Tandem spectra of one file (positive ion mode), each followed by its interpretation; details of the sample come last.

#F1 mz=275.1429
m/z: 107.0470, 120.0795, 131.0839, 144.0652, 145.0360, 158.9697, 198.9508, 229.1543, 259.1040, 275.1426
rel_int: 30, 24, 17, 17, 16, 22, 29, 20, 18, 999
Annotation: Low-mass fragments fit 144.0652 C6H10NO3+, 131.0839 C10H11+. Retention 291 s. Energy setting: 20.

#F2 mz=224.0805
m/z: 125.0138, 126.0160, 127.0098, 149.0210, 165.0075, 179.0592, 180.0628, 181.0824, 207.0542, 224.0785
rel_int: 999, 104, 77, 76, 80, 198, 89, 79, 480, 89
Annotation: Tentative composition C12H15ClNO+. A better scan would help confirm this. Confidence 0.88. Retention 288 s. Energy setting: 15.
Peak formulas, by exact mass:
- 207.0542: C12H12ClO+ (NH3 lost)
- 125.0138: C7H6Cl+ (C5H9NO lost)

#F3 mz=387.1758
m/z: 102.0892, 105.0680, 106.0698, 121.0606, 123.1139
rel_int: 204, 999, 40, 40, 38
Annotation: Tentatively Cc1ccc(C2OC3COC(c4ccc(C)cc4)OC3C(C(O)CO)O2)cc1 (C22H26O6, [M+H]+). A better scan would help confirm this. Confidence 0.51. Retention 316 s. Energy setting: 29.
Ranked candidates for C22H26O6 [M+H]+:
- Cc1ccc(C2OC3COC(c4ccc(C)cc4)OC3C(C(O)CO)O2)cc1, p=51%
- Cc1ccc(C2OCC(C(O)C(O)C3COC(c4ccc(C)cc4)O3)O2)cc1, p=3%
- other, p=46%
Peak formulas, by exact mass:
- 105.0680: C8H9+

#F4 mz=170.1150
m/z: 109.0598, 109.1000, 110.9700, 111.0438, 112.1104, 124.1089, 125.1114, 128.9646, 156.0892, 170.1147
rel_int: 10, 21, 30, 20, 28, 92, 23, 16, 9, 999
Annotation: Neutral losses: CH2O2 to 124.1089. Low-mass fragments fit 112.1104 C7H14N+, 109.1000 C8H13+. Retention 324 s. Energy setting: 11.

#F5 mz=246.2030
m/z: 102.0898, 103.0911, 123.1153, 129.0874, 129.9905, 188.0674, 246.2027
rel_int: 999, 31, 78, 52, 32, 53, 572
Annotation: Tentatively CC1(C)CC(OCCO)CC(C)(C)N1CCO (C13H27NO3, [M+H]+). Confidence 0.51. Retention 291 s. Energy setting: 17.
Ranked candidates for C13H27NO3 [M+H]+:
- CC1(C)CC(OCCO)CC(C)(C)N1CCO, p=51%
- other, p=49%
Peak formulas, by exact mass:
- 246.2027: C13H28NO3+ precursor
- 123.1153: C9H15+ (C4H13NO3 lost)
- 102.0898: C5H12NO+ (C8H16O2 lost)

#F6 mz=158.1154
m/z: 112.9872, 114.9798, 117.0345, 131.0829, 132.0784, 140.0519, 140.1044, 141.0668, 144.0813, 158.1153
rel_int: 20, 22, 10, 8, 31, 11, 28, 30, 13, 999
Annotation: Tentative composition C8H16NO2+. A better scan would help confirm this. Retention 291 s. Energy setting: 10.

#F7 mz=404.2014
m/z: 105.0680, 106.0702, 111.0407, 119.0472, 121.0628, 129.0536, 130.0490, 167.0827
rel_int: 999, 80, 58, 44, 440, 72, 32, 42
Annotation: Tentative composition C22H30NO6+. This ion alone may not settle the call. Confidence 0.79. Retention 328 s. Energy setting: 30.
Peak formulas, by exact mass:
- 129.0536: C6H9O3+
- 121.0628: C8H9O+
- 119.0472: C8H7O+
- 105.0680: C8H9+

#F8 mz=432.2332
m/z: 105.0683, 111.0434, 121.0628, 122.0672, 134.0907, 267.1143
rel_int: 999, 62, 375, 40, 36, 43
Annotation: Low-mass fragments fit 111.0434 C6H7O2+, 105.0683 C8H9+. Retention 324 s. Energy setting: 32.

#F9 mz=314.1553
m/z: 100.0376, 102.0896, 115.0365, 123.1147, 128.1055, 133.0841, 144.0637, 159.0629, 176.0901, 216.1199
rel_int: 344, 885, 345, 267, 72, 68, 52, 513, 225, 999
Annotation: Low-mass fragments fit 144.0637 C6H10NO3+, 100.0376 C4H6NO2+. Retention 321 s. Energy setting: 23.

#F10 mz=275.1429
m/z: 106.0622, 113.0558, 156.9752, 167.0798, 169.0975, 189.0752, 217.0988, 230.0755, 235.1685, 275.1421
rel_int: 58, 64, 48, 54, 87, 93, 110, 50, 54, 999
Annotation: No annotation. Retention 308 s. Energy setting: 20.

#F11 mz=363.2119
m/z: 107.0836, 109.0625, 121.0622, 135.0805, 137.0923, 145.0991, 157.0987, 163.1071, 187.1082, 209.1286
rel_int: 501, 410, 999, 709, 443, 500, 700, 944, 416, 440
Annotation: Tentative composition C21H31O5+. A better scan would help confirm this. Some main peaks are unassigned, so the spectrum may be mixed. Retention 301 s. Energy setting: 27.

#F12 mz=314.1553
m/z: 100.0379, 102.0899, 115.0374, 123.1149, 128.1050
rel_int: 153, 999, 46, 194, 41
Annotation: Tentative composition C13H25NNaO6+. This ion alone may not settle the call. Confidence 0.87. Retention 302 s. Energy setting: 23.
Peak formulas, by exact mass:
- 128.1050: C7H14NO+ (C6H11NaO5 lost)
- 123.1149: C9H15+ (C4H10NNaO6 lost)
- 115.0374: C5H7O3+ (C8H18NNaO3 lost)
- 102.0899: C5H12NO+
- 100.0379: C4H6NO2+

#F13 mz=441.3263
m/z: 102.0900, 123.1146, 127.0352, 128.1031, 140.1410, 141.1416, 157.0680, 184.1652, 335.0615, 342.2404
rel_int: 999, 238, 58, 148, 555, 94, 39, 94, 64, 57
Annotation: Tentative composition C24H45N2O5+. A better scan would help confirm this. Confidence 0.70. Retention 332 s. Energy setting: 33.
Peak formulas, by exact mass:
- 342.2404: C22H32NO2+ (C2H13NO3 lost)
- 102.0900: C5H12NO+

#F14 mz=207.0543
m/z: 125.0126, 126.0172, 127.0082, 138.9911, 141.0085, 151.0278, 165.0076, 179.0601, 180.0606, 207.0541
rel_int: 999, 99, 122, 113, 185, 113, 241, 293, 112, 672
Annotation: The ion is C12H12ClO+. May be an in-source fragment. Some main peaks are unassigned, so the spectrum may be mixed. Retention 338 s. Energy setting: 14.1.

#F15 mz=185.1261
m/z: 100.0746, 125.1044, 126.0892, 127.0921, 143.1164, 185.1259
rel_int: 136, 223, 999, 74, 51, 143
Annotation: The ion is C9H17N2O2+. A better scan would help confirm this. Some main peaks are unassigned, so the spectrum may be mixed. Retention 300 s. Energy setting: 12.

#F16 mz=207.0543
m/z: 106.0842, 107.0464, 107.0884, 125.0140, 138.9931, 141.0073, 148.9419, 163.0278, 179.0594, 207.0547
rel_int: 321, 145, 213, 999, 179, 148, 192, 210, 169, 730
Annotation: Tentative composition C12H12ClO+. The call may need more than this one scan. Retention 292 s. Energy setting: 14.1.

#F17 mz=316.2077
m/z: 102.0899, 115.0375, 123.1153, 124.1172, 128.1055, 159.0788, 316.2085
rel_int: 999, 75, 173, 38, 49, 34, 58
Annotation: Likely formula C16H29NO5 ([M+H]+, ion C16H30NO5+). Class: Fatty Acyls. Confidence 0.90. Retention 295 s. Energy setting: 23.
Ranked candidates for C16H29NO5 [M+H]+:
- COC(=O)CCC(=O)OCCN1C(C)(C)CC(O)CC1(C)C, p=8%
- CC1(C)CC(OC(=O)CCCC(=O)O)CC(C)(C)N1CCO (in silico), p=3%
- COC(=O)CCC(=O)OC1CC(C)(C)N(CCO)C(C)(C)C1 (in silico), p=3%
- other, p=86%
Peak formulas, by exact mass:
- 316.2085: C16H30NO5+ precursor
- 128.1055: C7H14NO+ (C9H16O4 lost)
- 123.1153: C9H15+ (C7H15NO5 lost)
- 115.0375: C5H7O3+
- 102.0899: C5H12NO+

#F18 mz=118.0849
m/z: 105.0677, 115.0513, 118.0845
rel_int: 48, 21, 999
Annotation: Tentative composition C5H12NO2+. A better scan would help confirm this. Retention 320 s. Energy setting: 7.

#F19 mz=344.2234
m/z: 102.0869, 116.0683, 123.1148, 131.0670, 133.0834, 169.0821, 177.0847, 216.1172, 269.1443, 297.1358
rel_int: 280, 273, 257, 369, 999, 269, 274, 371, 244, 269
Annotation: The ion is C14H34NO8+. A better scan would help confirm this. Some main peaks are unassigned, so the spectrum may be mixed. Retention 335 s. Energy setting: 25.

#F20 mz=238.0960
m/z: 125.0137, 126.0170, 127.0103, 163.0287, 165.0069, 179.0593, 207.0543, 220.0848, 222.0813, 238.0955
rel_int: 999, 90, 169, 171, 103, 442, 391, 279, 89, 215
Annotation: The ion is C13H17ClNO+. Class: Benzene and substituted derivatives. A better scan would help confirm this. Confidence 0.98. Retention 337 s. Energy setting: 17.
Peak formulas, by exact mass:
- 238.0955: C13H17ClNO+ precursor
- 207.0543: C12H12ClO+ (CH5N lost)
- 163.0287: C10H8Cl+ (C3H9NO lost)
- 125.0137: C7H6Cl+ (C6H11NO lost)

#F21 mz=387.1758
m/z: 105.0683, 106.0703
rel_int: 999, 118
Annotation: Tentatively Cc1ccc(C2OC3COC(c4ccc(C)cc4)OC3C(C(O)CO)O2)cc1 (C22H26O6, [M+H]+). Confidence 0.51. Retention 334 s. Energy setting: 29.
Ranked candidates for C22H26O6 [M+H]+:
- Cc1ccc(C2OC3COC(c4ccc(C)cc4)OC3C(C(O)CO)O2)cc1, p=51%
- Cc1ccc(C2OCC(C3OC(c4ccc(C)cc4)OC3C(O)CO)O2)cc1, p=5%
- Cc1ccc(C2OCC(C(O)C(O)C3COC(c4ccc(C)cc4)O3)O2)cc1, p=4%
- other, p=40%
Peak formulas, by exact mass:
- 105.0683: C8H9+

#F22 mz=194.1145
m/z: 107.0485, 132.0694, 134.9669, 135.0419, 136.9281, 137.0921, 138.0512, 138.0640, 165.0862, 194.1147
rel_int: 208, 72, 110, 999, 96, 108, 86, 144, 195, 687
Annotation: Neutral losses: C3H9N to 135.0419. Retention 298 s. Energy setting: 13.

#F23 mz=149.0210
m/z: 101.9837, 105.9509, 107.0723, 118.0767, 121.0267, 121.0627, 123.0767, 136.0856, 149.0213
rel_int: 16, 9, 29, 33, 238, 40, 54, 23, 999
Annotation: Neutral losses: CO to 121.0267. Retention 305 s. Energy setting: 9.

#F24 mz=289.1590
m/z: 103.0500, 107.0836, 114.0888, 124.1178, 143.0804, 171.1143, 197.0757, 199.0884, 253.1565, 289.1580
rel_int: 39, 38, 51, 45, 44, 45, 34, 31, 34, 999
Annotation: No confident match or formula. Retention 316 s. Energy setting: 21.

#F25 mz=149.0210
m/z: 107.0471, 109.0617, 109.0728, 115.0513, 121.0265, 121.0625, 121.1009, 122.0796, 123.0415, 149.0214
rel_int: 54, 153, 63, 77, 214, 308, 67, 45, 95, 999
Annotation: Neutral losses: CO to 121.0265. Retention 317 s. Energy setting: 9.

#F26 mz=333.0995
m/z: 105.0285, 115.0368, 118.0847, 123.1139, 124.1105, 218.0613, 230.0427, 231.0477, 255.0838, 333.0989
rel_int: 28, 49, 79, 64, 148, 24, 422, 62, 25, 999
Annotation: Low-mass fragments fit 124.1105 C8H14N+, 118.0847 C5H12NO2+. Retention 298 s. Energy setting: 24.

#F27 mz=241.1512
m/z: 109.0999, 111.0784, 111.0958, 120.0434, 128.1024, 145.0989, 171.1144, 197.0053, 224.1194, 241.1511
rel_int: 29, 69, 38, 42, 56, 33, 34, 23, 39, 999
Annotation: No annotation. Retention 305 s. Energy setting: 17.

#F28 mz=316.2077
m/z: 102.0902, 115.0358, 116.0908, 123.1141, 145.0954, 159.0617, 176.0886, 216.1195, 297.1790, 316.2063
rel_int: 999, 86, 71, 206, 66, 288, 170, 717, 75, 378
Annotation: Tentative composition C16H30NO5+. A better scan would help confirm this. Some main peaks are unassigned, so the spectrum may be mixed. Retention 335 s. Energy setting: 23.

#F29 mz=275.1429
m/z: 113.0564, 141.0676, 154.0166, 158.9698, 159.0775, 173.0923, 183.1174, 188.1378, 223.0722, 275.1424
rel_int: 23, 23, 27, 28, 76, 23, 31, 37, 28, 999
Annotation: Not annotated. Retention 301 s. Energy setting: 20.

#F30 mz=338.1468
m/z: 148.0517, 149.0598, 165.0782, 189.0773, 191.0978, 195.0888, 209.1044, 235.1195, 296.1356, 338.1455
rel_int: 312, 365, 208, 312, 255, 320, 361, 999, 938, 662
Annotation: Neutral losses: C2H2O to 296.1356, C5H7NO3 to 209.1044. Retention 288 s. Energy setting: 25.

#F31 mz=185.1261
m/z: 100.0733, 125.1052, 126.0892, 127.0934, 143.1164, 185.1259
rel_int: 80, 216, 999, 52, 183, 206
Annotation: The ion is C9H17N2O2+. A better scan would help confirm this. Some main peaks are unassigned, so the spectrum may be mixed. Retention 307 s. Energy setting: 12.

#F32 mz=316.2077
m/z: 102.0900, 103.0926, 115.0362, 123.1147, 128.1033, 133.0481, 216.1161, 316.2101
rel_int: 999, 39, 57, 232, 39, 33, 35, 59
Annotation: Tentatively COC(=O)CCC(=O)OCCN1C(C)(C)CC(O)CC1(C)C (C16H29NO5, [M+H]+). A better scan would help confirm this. Confidence 0.51. Retention 315 s. Energy setting: 23.
Ranked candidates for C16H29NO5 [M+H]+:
- COC(=O)CCC(=O)OCCN1C(C)(C)CC(O)CC1(C)C, p=51%
- C=C(CC(=O)OC)OOCCN1C(C)(C)CC(O)CC1(C)C, p=6%
- COC(=O)CCC(=O)OCCN1C(C)(C)CCC(O)C1(C)C, p=4%
- other, p=39%
Peak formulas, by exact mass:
- 316.2101: C16H30NO5+ precursor
- 102.0900: C5H12NO+

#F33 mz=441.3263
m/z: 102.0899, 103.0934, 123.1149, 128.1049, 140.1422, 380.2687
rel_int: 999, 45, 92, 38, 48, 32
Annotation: Likely formula C24H44N2O5 ([M+H]+, ion C24H45N2O5+). A better scan would help confirm this. Confidence 0.82. Retention 319 s. Energy setting: 33.
Ranked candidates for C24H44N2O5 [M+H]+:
- CC1(C)CC(OC(=O)CCC(=O)OC2CC(C)(C)N(CCO)C(C)(C)C2)CC(C)(C)N1 (in silico), p=10%
- other, p=90%
Peak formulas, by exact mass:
- 140.1422: C9H18N+
- 123.1149: C9H15+
- 102.0899: C5H12NO+

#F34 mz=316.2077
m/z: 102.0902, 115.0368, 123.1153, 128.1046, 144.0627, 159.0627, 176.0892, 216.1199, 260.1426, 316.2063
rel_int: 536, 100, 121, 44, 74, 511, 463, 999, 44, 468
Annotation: Tentative composition C16H30NO5+. A better scan would help confirm this. Some main peaks are unassigned, so the spectrum may be mixed. Retention 323 s. Energy setting: 23.

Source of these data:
Organism or sample type: Homo sapiens
Instrument: Agilent 6550 QTOF
Material: follicular fluid
Method: RPLC positive mode
This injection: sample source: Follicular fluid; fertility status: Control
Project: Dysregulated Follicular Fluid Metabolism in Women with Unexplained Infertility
